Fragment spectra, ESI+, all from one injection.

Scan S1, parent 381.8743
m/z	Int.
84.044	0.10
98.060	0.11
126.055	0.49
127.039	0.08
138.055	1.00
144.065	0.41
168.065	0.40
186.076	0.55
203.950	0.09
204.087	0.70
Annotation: Small ions: 168.065 C8H10NO3+, 144.065 C6H10NO3+, 138.055 C7H8NO2+, 127.039 C6H7O3+, 126.055 C6H8NO2+, 98.060 C5H8NO+, 84.044 C4H6NO+. Formula: undetermined. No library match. RT = 0.8 min

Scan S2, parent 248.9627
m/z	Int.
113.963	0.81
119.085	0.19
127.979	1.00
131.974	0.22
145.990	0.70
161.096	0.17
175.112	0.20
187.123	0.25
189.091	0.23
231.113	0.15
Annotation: Formula: undetermined. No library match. RT = 0.9 min

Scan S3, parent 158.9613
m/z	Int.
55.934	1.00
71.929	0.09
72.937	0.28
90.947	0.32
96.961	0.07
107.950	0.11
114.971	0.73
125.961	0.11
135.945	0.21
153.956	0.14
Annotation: Reads as inorganic or metal-containing ion. RT = 0.9 min

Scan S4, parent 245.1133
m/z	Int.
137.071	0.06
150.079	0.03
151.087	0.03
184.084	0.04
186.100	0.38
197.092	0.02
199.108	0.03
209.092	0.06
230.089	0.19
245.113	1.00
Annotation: [M+H]+ of C10H16N2O5, probably Palythine, COC1=C(NCC(=O)O)CC(O)(CO)CC1=N. Likely class: Carboxylic acids and derivatives. RT = 0.9 min.
Structure candidates for C10H16N2O5 [M+H]+, most likely first: Palythine, COC1=C(NCC(=O)O)CC(O)(CO)CC1=N (0.79); not listed (0.21)
Peak formulas, by exact mass: 137.071: C7H9N2O+; 151.087: C8H11N2O+ (loss of C2H6O4); 184.084: C8H12N2O3+•; 197.092: C9H13N2O3+ (loss of CH4O2); 199.108: C9H15N2O3+ (loss of CH2O2); 209.092: C10H13N2O3+ (loss of 2 H2O); 230.089: C9H14N2O5+•; 245.113: C10H17N2O5+ precursor

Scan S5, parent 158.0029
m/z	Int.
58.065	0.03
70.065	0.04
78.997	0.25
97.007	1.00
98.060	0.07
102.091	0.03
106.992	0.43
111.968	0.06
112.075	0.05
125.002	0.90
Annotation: Formula: undetermined. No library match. RT = 0.9 min

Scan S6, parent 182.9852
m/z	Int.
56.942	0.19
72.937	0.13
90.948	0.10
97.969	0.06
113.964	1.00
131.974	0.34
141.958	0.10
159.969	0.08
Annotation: Reads as inorganic or metal-containing ion. RT = 0.9 min

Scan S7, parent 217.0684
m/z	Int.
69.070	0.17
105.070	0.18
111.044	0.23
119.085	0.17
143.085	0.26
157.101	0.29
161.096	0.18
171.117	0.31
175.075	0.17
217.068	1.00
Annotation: Tentative composition C7H14NaO6+. This scan alone may not settle the call. RT = 0.9 min

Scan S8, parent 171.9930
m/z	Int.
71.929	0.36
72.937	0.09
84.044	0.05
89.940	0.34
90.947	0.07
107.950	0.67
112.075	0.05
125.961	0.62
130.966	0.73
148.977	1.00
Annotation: Reads as inorganic or metal-containing ion. RT = 0.9 min

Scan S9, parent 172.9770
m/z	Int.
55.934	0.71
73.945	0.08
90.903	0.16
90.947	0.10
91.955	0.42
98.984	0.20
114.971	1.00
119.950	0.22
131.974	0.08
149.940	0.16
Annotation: Reads as inorganic or metal-containing ion. RT = 0.9 min

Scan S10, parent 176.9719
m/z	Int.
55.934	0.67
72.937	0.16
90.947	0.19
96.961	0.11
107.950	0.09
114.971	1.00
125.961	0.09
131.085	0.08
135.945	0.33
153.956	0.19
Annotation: Reads as inorganic or metal-containing ion. RT = 0.9 min

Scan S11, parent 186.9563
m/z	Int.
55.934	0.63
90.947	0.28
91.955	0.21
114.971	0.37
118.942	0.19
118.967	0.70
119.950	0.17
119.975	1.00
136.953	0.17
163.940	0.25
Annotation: Reads as inorganic or metal-containing ion. RT = 0.9 min

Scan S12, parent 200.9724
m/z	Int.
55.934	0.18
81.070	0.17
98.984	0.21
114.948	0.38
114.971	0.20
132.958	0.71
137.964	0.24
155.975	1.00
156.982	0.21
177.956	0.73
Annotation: Reads as inorganic or metal-containing ion. RT = 1.0 min

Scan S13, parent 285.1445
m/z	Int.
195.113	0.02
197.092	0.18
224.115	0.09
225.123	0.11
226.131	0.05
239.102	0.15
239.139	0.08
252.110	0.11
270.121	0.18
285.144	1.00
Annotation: [M+H]+ of C13H20N2O5, probably Palythene, CC=CNC1=C(OC)C(=NCC(=O)O)CC(O)(CO)C1. Likely class: Carboxylic acids and derivatives. RT = 1.0 min.
Structure candidates for C13H20N2O5 [M+H]+, most likely first: Palythene, CC=CNC1=C(OC)C(=NCC(=O)O)CC(O)(CO)C1 (0.76); not listed (0.24)
Peak formulas, by exact mass: 195.113: C10H15N2O2+ (loss of C3H6O3); 197.092: C9H13N2O3+ (loss of C4H8O2); 224.115: C11H16N2O3+•; 225.123: C11H17N2O3+ (piece *N=C1CC(O)(CO)CC(NC=CC)=C1OC); 226.131: C11H18N2O3+•; 239.102: C11H15N2O4+ (loss of C2H6O); 239.139: C12H19N2O3+ (loss of CH2O2); 252.110: C12H16N2O4+•; 270.121: C12H18N2O5+•; 285.144: C13H21N2O5+ precursor

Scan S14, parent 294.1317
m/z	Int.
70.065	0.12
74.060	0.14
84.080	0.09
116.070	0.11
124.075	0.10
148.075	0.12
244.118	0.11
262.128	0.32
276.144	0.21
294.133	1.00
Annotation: Small ions: 124.075 C7H10NO+, 116.070 C5H10NO2+, 84.080 C5H10N+, 74.060 C3H8NO+, 70.065 C4H8N+. Often a marker: 84.080 (lysine or pipecolate immonium), 70.065 (proline immonium); isomers are possible. Formula: undetermined. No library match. RT = 1.0 min

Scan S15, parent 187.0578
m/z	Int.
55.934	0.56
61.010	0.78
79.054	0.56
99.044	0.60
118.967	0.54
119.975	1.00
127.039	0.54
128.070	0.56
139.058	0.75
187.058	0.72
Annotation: Formula: undetermined. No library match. RT = 1.1 min

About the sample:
Acquired on: Orbitrap Fusion Lumos
Preparation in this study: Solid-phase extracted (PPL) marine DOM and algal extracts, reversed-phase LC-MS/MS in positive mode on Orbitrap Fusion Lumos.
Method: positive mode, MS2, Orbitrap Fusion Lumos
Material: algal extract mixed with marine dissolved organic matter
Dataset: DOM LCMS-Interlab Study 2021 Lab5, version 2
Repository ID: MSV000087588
